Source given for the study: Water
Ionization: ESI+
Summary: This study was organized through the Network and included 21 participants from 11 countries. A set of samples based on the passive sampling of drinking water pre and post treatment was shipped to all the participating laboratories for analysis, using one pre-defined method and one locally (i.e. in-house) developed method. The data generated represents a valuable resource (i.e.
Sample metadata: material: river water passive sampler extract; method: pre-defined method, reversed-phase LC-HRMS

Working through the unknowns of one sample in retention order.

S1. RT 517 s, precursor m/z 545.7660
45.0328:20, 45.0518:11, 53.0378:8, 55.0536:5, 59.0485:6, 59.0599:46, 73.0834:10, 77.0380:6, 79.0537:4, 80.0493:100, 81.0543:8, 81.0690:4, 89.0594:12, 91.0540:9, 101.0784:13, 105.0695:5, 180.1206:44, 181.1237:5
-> Small ions: 91.0540 C7H7+, 89.0594 C4H9O2+, 80.0493 C5H6N+.

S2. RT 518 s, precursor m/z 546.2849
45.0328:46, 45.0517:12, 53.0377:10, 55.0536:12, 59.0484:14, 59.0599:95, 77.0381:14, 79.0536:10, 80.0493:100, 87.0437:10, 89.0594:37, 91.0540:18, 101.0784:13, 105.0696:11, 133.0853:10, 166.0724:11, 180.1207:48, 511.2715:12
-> Small ions: 166.0724 C6H8N5O+, 105.0696 C8H9+, 91.0540 C7H7+, 89.0594 C4H9O2+, 87.0437 C4H7O2+, 80.0493 C5H6N+. Commonly read as 91.0540 (benzyl or tropylium), 89.0594 (polyethylene glycol unit), though other structures fit.

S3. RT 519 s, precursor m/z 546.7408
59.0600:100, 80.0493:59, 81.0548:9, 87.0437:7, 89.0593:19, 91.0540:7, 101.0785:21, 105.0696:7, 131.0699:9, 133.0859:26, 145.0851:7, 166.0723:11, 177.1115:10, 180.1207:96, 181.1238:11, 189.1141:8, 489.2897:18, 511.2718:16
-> Small ions: 166.0723 C6H8N5O+, 131.0699 C6H11O3+, 105.0696 C8H9+, 91.0540 C7H7+, 89.0593 C4H9O2+, 87.0437 C4H7O2+, 80.0493 C5H6N+, 59.0600 C2H7N2+. Commonly read as 89.0593 (polyethylene glycol unit), though other structures fit.

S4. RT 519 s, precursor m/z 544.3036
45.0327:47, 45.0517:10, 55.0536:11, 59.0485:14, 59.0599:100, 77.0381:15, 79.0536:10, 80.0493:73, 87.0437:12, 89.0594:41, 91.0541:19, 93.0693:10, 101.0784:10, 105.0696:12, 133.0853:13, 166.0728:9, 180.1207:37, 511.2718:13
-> Small ions: 166.0728 C6H8N5O+, 105.0696 C8H9+, 91.0541 C7H7+, 89.0594 C4H9O2+, 87.0437 C4H7O2+, 80.0493 C5H6N+. Commonly read as 91.0541 (benzyl or tropylium), 89.0594 (polyethylene glycol unit), though other structures fit.

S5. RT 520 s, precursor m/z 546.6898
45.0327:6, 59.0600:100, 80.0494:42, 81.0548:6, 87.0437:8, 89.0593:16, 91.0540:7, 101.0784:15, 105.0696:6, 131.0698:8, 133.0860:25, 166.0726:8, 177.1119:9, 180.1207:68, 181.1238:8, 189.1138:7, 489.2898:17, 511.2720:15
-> Small ions: 166.0726 C6H8N5O+, 105.0696 C8H9+, 91.0540 C7H7+, 89.0593 C4H9O2+, 87.0437 C4H7O2+, 80.0494 C5H6N+, 59.0600 C2H7N2+. Commonly read as 89.0593 (polyethylene glycol unit), though other structures fit.

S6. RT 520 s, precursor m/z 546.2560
59.0599:100 = C2H7N2+, 80.0494:31 = C5H6N+, 87.0438:9 = C4H7O2+, 89.0593:13 = C4H9O2+, 91.0540:7 = C7H7+, 101.0783:12, 105.0697:6 = C8H9+, 131.0699:6 = C6H11O3+, 133.0860:20, 149.0956:7 = C10H13O+, 177.1118:7 = C8H17O4+, 180.1207:50, 181.1238:6, 182.0492:8, 189.1107:5, 348.2529:8, 489.2898:12, 511.2719:11
-> Best ion formula, uncertain: C26H36N5O8+. This spectrum alone may not be enough to confirm it.

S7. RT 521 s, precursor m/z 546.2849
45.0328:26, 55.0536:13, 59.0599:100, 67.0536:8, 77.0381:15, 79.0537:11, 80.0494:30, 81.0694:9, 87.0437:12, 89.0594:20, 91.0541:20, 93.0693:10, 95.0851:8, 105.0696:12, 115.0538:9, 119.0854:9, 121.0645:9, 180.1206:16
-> Small ions: 119.0854 C9H11+, 105.0696 C8H9+, 91.0541 C7H7+, 89.0594 C4H9O2+, 87.0437 C4H7O2+, 80.0494 C5H6N+. Commonly read as 91.0541 (benzyl or tropylium), 89.0594 (polyethylene glycol unit), though other structures fit.

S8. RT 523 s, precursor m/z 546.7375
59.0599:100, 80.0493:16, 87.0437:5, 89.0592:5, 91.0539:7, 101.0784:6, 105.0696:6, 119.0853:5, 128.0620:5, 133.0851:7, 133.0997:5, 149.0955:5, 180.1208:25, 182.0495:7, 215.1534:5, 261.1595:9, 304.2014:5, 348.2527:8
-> Small ions: 119.0853 C9H11+, 105.0696 C8H9+, 91.0539 C7H7+, 80.0493 C5H6N+.

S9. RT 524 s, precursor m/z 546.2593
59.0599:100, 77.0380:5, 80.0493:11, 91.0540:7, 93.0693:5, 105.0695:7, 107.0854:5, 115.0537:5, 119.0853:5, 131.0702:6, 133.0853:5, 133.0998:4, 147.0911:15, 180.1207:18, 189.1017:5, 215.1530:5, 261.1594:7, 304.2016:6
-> Small ions: 131.0702 C6H11O3+, 119.0853 C9H11+, 105.0695 C8H9+, 91.0540 C7H7+, 80.0493 C5H6N+.

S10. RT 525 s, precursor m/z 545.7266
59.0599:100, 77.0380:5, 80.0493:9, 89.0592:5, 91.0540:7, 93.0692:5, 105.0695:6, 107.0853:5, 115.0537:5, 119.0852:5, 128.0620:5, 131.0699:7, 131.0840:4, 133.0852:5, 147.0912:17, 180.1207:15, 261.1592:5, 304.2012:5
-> Small ions: 119.0852 C9H11+, 105.0695 C8H9+, 91.0540 C7H7+, 80.0493 C5H6N+.

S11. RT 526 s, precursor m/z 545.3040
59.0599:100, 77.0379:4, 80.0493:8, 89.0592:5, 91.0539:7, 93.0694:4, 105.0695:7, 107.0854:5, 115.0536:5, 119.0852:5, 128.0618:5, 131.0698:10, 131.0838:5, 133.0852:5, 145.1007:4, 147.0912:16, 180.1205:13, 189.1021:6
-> Small ions: 107.0854 C8H11+, 105.0695 C8H9+, 91.0539 C7H7+, 80.0493 C5H6N+.

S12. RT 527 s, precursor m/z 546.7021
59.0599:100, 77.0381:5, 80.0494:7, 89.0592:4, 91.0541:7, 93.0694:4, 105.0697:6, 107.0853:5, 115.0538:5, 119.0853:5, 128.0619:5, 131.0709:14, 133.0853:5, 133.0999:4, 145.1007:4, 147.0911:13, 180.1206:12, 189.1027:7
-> Small ions: 119.0853 C9H11+, 105.0697 C8H9+, 91.0541 C7H7+, 80.0494 C5H6N+, 59.0599 C2H7N2+.

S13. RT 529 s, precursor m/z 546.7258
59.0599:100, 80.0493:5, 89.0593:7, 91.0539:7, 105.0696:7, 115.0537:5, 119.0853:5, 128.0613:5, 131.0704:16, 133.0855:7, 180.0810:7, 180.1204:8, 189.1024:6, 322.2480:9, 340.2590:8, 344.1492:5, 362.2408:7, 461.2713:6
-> Small ions: 131.0704 C6H11O3+, 105.0696 C8H9+, 91.0539 C7H7+, 80.0493 C5H6N+.

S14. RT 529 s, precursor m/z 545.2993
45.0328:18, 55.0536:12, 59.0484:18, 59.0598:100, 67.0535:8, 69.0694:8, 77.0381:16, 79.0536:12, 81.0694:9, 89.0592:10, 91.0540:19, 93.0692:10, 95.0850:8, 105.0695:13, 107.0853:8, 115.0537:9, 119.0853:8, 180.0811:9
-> Small ions: 119.0853 C9H11+, 107.0853 C8H11+, 105.0695 C8H9+, 91.0540 C7H7+. Commonly read as 91.0540 (benzyl or tropylium), though other structures fit.

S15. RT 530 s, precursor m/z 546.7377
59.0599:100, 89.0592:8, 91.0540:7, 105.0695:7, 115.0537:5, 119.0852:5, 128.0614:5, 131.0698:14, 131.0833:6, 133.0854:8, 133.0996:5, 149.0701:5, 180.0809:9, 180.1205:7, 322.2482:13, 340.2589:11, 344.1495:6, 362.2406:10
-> Small ions: 119.0852 C9H11+, 105.0695 C8H9+, 91.0540 C7H7+.

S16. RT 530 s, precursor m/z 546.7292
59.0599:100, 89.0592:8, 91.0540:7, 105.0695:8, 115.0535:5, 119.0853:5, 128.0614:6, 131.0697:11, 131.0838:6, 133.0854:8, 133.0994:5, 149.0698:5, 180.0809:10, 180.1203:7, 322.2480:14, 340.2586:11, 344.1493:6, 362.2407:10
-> Small ions: 119.0853 C9H11+, 105.0695 C8H9+, 91.0540 C7H7+.

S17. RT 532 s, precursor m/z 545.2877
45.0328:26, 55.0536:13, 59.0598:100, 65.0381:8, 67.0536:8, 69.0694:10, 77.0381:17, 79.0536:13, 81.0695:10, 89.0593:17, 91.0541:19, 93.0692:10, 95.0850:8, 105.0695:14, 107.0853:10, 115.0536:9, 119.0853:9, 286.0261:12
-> Small ions: 119.0853 C9H11+, 107.0853 C8H11+, 105.0695 C8H9+, 91.0541 C7H7+, 89.0593 C4H9O2+, 81.0695 C6H9+. Commonly read as 91.0541 (benzyl or tropylium), 89.0593 (polyethylene glycol unit), though other structures fit.

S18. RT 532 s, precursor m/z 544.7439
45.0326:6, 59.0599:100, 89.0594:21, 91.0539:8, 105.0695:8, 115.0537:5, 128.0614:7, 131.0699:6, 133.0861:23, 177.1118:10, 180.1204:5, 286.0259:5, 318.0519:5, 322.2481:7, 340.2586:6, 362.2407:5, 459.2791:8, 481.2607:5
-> Small ions: 131.0699 C6H11O3+, 105.0695 C8H9+, 91.0539 C7H7+, 89.0594 C4H9O2+. Commonly read as 89.0594 (polyethylene glycol unit), though other structures fit.

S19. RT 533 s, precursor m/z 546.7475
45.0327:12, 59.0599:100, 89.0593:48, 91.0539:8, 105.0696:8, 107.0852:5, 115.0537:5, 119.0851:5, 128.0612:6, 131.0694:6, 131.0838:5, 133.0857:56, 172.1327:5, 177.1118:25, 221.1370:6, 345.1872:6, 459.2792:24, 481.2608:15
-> Small ions: 119.0851 C9H11+, 107.0852 C8H11+, 105.0696 C8H9+, 91.0539 C7H7+, 89.0593 C4H9O2+. Commonly read as 89.0593 (polyethylene glycol unit), though other structures fit.

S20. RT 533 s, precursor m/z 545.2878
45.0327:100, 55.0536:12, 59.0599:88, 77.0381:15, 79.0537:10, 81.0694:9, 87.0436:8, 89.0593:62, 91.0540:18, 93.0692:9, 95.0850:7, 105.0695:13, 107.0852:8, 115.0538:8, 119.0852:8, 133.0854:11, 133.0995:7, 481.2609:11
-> Small ions: 119.0852 C9H11+, 107.0852 C8H11+, 105.0695 C8H9+, 91.0540 C7H7+, 87.0436 C4H7O2+. Commonly read as 91.0540 (benzyl or tropylium), though other structures fit.

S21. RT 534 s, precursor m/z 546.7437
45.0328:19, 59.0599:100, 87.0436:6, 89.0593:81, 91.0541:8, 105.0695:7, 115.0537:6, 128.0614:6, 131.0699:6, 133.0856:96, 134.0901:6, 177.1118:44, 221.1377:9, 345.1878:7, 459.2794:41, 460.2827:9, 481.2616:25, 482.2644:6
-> Small ions: 105.0695 C8H9+, 91.0541 C7H7+, 89.0593 C4H9O2+, 87.0436 C4H7O2+. Commonly read as 89.0593 (polyethylene glycol unit), though other structures fit.

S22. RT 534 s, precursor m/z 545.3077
45.0328:100 = C2H5O+, 55.0536:8 = C4H7+, 59.0599:59, 67.0536:5 = C5H7+, 77.0380:10 = C6H5+, 79.0536:7 = C6H7+, 81.0695:6 = C6H9+, 87.0437:7 = C4H7O2+, 89.0593:62, 91.0541:12 = C7H7+, 93.0692:6 = C7H9+, 95.0851:5 = C7H11+, 105.0696:9 = C8H9+, 107.0853:5 = C8H11+, 115.0538:6 = C9H7+, 119.0853:6 = C9H11+, 133.0854:9, 481.2612:11
-> Best ion formula, uncertain: C29H46NaO8+.

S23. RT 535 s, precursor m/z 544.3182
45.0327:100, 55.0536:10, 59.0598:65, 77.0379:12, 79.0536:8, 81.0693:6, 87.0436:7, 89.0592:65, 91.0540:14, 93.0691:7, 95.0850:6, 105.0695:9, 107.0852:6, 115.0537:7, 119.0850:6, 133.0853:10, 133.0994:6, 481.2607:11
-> Small ions: 107.0852 C8H11+, 105.0695 C8H9+, 91.0540 C7H7+.

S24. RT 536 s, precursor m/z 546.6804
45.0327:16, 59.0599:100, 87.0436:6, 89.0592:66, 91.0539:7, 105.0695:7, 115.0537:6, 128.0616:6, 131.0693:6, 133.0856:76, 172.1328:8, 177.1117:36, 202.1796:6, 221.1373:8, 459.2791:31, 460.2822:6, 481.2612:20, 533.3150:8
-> Small ions: 91.0539 C7H7+.

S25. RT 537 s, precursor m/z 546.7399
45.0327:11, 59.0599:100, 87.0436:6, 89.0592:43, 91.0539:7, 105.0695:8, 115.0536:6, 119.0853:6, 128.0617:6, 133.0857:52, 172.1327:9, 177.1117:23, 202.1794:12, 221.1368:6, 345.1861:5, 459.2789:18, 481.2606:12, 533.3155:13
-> Small ions: 119.0853 C9H11+, 91.0539 C7H7+.
